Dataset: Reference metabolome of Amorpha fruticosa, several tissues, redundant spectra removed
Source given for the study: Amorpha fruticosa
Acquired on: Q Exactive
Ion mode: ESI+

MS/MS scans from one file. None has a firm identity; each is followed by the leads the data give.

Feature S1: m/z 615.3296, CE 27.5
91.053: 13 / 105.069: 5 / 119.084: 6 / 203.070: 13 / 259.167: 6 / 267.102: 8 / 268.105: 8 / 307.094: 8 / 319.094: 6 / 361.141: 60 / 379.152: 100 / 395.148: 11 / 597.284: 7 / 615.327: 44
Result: Tentative formulas, best first: C36H48NaO7+ (score 0.19, explains 62%).

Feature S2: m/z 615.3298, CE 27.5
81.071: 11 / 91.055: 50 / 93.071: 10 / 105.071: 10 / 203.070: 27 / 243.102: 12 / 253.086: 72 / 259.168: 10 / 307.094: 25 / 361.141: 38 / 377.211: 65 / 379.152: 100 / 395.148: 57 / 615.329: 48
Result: Unknown.

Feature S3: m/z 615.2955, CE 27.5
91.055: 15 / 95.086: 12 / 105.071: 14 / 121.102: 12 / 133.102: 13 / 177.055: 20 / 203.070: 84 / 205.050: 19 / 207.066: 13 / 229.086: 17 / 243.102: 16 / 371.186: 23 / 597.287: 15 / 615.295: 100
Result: Low-mass fragments fit 133.102 C10H13+, 121.102 C9H13+.
